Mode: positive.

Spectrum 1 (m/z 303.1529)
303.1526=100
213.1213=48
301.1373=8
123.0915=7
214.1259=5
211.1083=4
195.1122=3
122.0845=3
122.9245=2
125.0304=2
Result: Likely formula C13H22N2O6 ([M+H]+, ion C13H23N2O6+). Confidence 0.71. Retention 0.3 min.
Fragment ions: 123.0915 C7H11N2+ (C6H12O6 lost); 195.1122 C10H15N2O2+ (C3H8O4 lost); 211.1083 C10H15N2O3+ (C3H8O3 lost); 213.1213 C10H17N2O3+ (C3H6O3 lost); 303.1526 C13H23N2O6+ precursor
Candidates for C13H22N2O6 [M+H]+, with the chance of each: 0.05 CC(c1cnc(CC(O)C(O)CO)cn1)C(O)C(O)CO; 0.03 Palythinol, COC1=C(NC(C)CO)CC(O)(CO)CC1=NCC(=O)O; 0.03 COC1=C(NCC(C)O)CC(O)(CO)CC1=NCC(=O)O; 0.89 something else

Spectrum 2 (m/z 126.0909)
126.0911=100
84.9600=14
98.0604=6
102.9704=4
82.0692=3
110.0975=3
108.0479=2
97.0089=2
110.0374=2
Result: Ion formula probably C7H12NO+. This scan alone may not settle the call. Retention 0.5 min.

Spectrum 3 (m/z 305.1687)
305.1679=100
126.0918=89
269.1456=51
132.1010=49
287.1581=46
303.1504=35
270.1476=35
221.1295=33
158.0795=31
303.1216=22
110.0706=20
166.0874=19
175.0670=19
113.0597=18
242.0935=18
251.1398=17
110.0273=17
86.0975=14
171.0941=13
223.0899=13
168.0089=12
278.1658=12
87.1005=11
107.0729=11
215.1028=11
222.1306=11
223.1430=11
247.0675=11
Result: The ion is C13H25N2O6+. This ion alone may not settle the call. Retention 0.5 min.

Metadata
Source: Mus musculus
MS platform: maXis
Study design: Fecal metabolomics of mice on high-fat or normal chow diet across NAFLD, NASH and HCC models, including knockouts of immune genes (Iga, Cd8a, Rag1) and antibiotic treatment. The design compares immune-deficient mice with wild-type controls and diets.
Run details: time: 5 months; antibiotics: none; material: feces; treatment: high-fat diet; health: FVB, NASH driven HCC; extract: ethanol-water (9:1); method: reverse phase C18, ESI positive, maXis Impact HD; strain: FVB
Title: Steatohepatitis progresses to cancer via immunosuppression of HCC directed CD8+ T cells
